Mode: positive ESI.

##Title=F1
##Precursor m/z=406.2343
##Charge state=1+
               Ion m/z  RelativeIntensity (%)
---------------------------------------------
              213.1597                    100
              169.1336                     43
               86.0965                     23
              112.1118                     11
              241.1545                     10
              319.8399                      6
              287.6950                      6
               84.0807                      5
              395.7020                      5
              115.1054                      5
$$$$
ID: Likely formula C21H31N3O5 ([M+H]+, ion C21H32N3O5+). A better scan would help confirm this. Observed at 3.0 min.
Peak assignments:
- 84.0807: C5H10N+
- 86.0965: C5H12N+
- 112.1118: C7H14N+
- 169.1336: C9H17N2O+
- 213.1597: C11H21N2O2+ (loss of C10H11NO3)
- 241.1545: C12H21N2O3+ (loss of C9H11NO2)

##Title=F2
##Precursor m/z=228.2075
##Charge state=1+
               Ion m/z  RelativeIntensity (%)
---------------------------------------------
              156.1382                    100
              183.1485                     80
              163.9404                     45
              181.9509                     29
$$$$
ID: Ion formula probably C12H26N3O+. Observed at 3.0 min.
Peak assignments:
- 156.1382: C9H18NO+ (loss of C3H8N2)
- 183.1485: C10H19N2O+ (loss of C2H7N)

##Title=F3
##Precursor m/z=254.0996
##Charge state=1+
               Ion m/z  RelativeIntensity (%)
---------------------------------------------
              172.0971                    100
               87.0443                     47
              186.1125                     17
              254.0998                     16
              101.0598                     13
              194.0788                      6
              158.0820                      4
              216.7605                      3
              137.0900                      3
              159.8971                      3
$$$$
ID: [M+Na]+ of C10H17NO5; best candidate, uncertain: 2-[acetyl(2-acetyloxyethyl)amino]ethyl acetate, CC(=O)OCCN(CCOC(C)=O)C(C)=O. Likely class: Carboxylic acids and derivatives. Observed at 3.1 min.
Peak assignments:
- 87.0443: C4H7O2+ (loss of C6H10NNaO3)
- 101.0598: C5H9O2+ (loss of C5H8NNaO3)
- 172.0971: C8H14NO3+ (loss of C2H3NaO2)
- 186.1125: C9H16NO3+ (loss of CHNaO2)
- 194.0788: C8H13NNaO3+ (loss of C2H4O2)
- 254.0998: precursor
Ranked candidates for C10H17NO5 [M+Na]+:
- 0.65 2-[acetyl(2-acetyloxyethyl)amino]ethyl acetate, CC(=O)OCCN(CCOC(C)=O)C(C)=O
- 0.35 not listed

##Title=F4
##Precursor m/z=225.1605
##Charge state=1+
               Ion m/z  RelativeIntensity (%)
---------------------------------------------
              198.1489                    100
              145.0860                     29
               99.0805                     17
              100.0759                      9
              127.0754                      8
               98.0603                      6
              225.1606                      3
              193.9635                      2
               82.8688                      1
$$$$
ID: Ion formula probably C15H22Na+. Another ion of the same compound would help confirm this. Some main peaks are unassigned, so the spectrum may be mixed. Observed at 3.2 min.

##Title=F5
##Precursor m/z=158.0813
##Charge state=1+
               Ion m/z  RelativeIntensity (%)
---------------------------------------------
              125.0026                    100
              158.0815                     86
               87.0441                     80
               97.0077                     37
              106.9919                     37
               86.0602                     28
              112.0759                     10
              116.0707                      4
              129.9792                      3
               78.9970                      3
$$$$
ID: Ion formula probably C7H12NO3+. Observed at 3.2 min.

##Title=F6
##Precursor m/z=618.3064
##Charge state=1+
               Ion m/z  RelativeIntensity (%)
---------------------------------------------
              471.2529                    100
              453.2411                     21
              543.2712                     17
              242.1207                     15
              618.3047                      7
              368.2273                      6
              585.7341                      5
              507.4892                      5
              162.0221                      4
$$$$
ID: Ion formula probably C28H48N3O10S+. Likely class: Carboxylic acids and derivatives. A better scan would help confirm this. Observed at 3.2 min.
Peak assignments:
- 162.0221: C5H8NO3S+
- 242.1207: C12H20NO2S+
- 368.2273: C16H34NO8+
- 453.2411: C23H37N2O5S+ (loss of C5H11NO5)
- 471.2529: C23H39N2O6S+ (loss of C5H9NO4)
- 618.3047: precursor

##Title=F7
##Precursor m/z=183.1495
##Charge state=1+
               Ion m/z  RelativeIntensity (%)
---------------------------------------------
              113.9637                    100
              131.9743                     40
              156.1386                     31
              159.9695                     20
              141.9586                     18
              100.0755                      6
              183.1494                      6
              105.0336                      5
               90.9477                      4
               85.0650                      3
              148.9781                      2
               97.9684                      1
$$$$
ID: The ion is C10H19N2O+. A better scan would help confirm this. Some main peaks are unassigned, so the spectrum may be mixed. Observed at 3.3 min.

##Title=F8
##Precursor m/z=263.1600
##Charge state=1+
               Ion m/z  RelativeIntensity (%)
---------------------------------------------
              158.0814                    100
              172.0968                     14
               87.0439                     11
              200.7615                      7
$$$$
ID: Ion formula probably C11H23N2O5+. Observed at 3.3 min.
Peak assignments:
- 87.0439: C4H7O2+ (loss of C7H16N2O3)
- 158.0814: C7H12NO3+ (loss of C4H11NO2)
- 172.0968: C8H14NO3+ (loss of C3H9NO2)
Ranked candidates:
- 0.06 NCCOCCOCCNC(=O)CCCC(=O)O as [M+H]+
- 0.06 2-(butanoylamino)-5-ethoxy-5-oxopentanoic acid, CCCC(=O)NC(CCC(=O)OCC)C(=O)O as [M+NH4]+
- 0.88 not listed

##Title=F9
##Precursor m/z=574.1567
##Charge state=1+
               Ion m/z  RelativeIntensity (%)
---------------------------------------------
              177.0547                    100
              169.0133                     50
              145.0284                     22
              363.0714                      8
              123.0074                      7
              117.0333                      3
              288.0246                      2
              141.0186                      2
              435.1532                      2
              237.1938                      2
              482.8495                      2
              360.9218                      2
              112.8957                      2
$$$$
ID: Ion formula probably C27H28NO13+. Observed at 3.4 min.
Peak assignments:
- 145.0284: C9H5O2+
- 169.0133: C7H5O5+
- 177.0547: C10H9O3+
- 363.0714: C17H15O9+

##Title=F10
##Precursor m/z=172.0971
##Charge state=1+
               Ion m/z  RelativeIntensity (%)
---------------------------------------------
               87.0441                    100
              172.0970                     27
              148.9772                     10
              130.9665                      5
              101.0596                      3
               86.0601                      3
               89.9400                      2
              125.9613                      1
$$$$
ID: Ion formula probably C8H14NO3+. Possibly formed in the source. Observed at 3.5 min.
Peak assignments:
- 87.0441: C4H7O2+ (loss of C4H7NO)
- 172.0970: precursor

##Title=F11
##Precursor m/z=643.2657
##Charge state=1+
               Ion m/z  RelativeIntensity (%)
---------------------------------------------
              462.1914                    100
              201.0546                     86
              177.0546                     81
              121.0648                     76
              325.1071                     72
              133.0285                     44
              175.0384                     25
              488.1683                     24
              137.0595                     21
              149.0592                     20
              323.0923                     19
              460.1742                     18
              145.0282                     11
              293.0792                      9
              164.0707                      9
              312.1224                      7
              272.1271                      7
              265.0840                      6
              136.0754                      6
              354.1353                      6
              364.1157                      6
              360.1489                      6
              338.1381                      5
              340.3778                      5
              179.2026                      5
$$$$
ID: [M+H]+ of C36H38N2O9; best candidate, uncertain: Cannabisin E, COc1cc(C(O)C(Oc2ccc(C=CC(=O)NCCc3ccc(O)cc3)cc2OC)C(=O)NCCc2ccc(O)cc2)ccc1O. Observed at 3.5 min.
Peak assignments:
- 121.0648: C8H9O+
- 133.0285: C8H5O2+
- 136.0754: C8H10NO+
- 137.0595: C8H9O2+
- 145.0282: C9H5O2+
- 149.0592: C9H9O2+
- 164.0707: C9H10NO2+
- 175.0384: C10H7O3+
- 177.0546: C10H9O3+
- 201.0546: C12H9O3+
- 272.1271: C16H18NO3+
- 312.1224: C18H18NO4+
- 323.0923: C19H15O5+
- 325.1071: C19H17O5+
- 338.1381: C20H20NO4+
- 354.1353: C20H20NO5+
- 460.1742: C27H26NO6+ (loss of C9H13NO3)
- 462.1914: C27H28NO6+ (loss of C9H11NO3)
Ranked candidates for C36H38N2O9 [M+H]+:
- 0.59 Cannabisin E, COc1cc(C(O)C(Oc2ccc(C=CC(=O)NCCc3ccc(O)cc3)cc2OC)C(=O)NCCc2ccc(O)cc2)ccc1O
- 0.11 COc1cc(C=CC(=O)NCCc2ccc(O)cc2)cc(OC(C(=O)NCCc2ccc(O)cc2)C(O)c2ccc(O)c(OC)c2)c1
- 0.30 not listed

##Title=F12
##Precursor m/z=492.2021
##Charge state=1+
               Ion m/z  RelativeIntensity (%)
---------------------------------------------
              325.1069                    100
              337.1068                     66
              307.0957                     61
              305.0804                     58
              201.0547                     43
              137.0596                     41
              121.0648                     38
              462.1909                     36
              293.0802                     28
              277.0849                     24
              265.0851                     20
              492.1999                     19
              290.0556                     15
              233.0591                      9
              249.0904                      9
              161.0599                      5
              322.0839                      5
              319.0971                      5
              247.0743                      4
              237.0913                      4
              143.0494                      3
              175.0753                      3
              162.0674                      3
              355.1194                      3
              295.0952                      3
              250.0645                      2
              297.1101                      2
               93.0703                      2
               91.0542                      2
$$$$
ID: [M+H]+ of C28H29NO7; best candidate, uncertain: COc1cc(C2Oc3c(OC)cc(C=CC(=O)NCCc4ccc(O)cc4)cc3C2CO)ccc1O. Observed at 3.6 min.
Peak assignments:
- 121.0648: C8H9O+
- 137.0596: C8H9O2+
- 161.0599: C10H9O2+
- 201.0547: C12H9O3+
- 233.0591: C16H9O2+
- 249.0904: C17H13O2+
- 265.0851: C17H13O3+
- 293.0802: C18H13O4+ (loss of C10H17NO3)
- 305.0804: C19H13O4+ (loss of C9H17NO3)
- 307.0957: C19H15O4+ (loss of C9H15NO3)
- 319.0971: C20H15O4+ (loss of C8H15NO3)
- 325.1069: C19H17O5+ (loss of C9H13NO2)
- 337.1068: C20H17O5+ (loss of C8H13NO2)
- 462.1909: C27H28NO6+ (loss of CH2O)
- 492.1999: precursor
Ranked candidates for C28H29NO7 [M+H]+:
- 0.55 COc1cc(C2Oc3c(OC)cc(C=CC(=O)NCCc4ccc(O)cc4)cc3C2CO)ccc1O
- 0.45 not listed

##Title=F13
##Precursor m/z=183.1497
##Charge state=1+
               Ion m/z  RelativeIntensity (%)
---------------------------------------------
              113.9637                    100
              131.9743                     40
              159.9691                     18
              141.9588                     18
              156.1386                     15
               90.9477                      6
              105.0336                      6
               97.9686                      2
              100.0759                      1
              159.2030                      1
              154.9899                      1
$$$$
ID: The ion is C10H19N2O+. A better scan would help confirm this. Some main peaks are unassigned, so the spectrum may be mixed. Observed at 3.6 min.

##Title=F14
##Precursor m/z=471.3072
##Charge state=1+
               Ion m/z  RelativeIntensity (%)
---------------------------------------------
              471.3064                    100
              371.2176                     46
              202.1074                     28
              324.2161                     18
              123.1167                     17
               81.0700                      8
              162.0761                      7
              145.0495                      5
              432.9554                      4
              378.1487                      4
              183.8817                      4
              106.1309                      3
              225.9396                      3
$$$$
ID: Ion formula probably C24H43N2O7+. Observed at 3.7 min.
Peak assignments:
- 81.0700: C6H9+
- 123.1167: C9H15+
- 145.0495: C6H9O4+
- 162.0761: C6H12NO4+
- 202.1074: C9H16NO4+
- 324.2161: C18H30NO4+ (loss of C6H13NO3)
- 371.2176: C18H31N2O6+ (loss of C6H12O)
- 471.3064: precursor

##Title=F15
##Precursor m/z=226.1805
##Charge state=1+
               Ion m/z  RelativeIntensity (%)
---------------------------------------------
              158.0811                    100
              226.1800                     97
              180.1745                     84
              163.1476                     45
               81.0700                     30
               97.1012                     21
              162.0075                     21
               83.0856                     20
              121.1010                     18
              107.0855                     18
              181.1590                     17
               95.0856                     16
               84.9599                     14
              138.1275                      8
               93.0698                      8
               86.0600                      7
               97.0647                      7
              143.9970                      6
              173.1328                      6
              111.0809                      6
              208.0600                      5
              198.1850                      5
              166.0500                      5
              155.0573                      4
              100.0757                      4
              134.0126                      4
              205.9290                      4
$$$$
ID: The ion is C13H24NO2+. A better scan would help confirm this. Observed at 3.7 min.
Peak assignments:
- 81.0700: C6H9+ (loss of C7H15NO2)
- 83.0856: C6H11+ (loss of C7H13NO2)
- 86.0600: C4H8NO+ (loss of C9H16O)
- 93.0698: C7H9+ (loss of C6H15NO2)
- 95.0856: C7H11+ (loss of C6H13NO2)
- 97.0647: C6H9O+ (loss of C7H15NO)
- 97.1012: C7H13+ (loss of C6H11NO2)
- 100.0757: C5H10NO+ (loss of C8H14O)
- 107.0855: C8H11+ (loss of C5H13NO2)
- 111.0809: C7H11O+ (loss of C6H13NO)
- 121.1010: C9H13+ (loss of C4H11NO2)
- 138.1275: C9H16N+ (loss of C4H8O2)
- 163.1476: C12H19+ (loss of CH5NO2)
- 173.1328: C13H17+ (loss of 2 H2O + NH3)
- 180.1745: C12H22N+ (loss of CH2O2)
- 181.1590: C12H21O+ (loss of CH3NO)
- 198.1850: C12H24NO+ (loss of CO)
- 226.1800: precursor
Ranked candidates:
- 0.08 13-amino-13-oxotridecanoic acid, NC(=O)CCCCCCCCCCCC(=O)O as [M+H-H2O]+ (in silico)
- 0.03 azacyclotetradecane-2,14-dione, O=C1CCCCCCCCCCCC(=O)N1 as [M+H]+
- 0.03 12-(methylamino)-12-oxododecanoic acid, CNC(=O)CCCCCCCCCCC(=O)O as [M+H-H2O]+
- 0.86 not listed

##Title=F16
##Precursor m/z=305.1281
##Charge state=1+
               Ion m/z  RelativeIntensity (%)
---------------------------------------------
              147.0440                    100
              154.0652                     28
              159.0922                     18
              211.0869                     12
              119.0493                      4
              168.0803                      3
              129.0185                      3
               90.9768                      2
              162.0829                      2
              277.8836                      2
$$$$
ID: Likely formula C19H16N2O2 ([M+H]+, ion C19H17N2O2+). Observed at 3.8 min.
Peak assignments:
- 147.0440: C9H7O2+ (loss of C10H10N2)
- 154.0652: C11H8N+ (loss of C8H9NO2)
- 159.0922: C10H11N2+ (loss of C9H6O2)
- 211.0869: C13H11N2O+ (loss of C6H6O)
Ranked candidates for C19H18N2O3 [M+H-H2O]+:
- 0.12 N-(p-Coumaroyl) serotonin, O=C(C=Cc1ccc(O)cc1)NCCc1c[nH]c2ccc(O)cc12
- 0.88 not listed

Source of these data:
Sample origin: Zea mays, Bacillus subtilis
Mass spectrometer: Q-Exactive
Preparation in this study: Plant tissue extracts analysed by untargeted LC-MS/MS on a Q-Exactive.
Time: time point T3
Material: root
Title: Corn Time Laps II
Keywords: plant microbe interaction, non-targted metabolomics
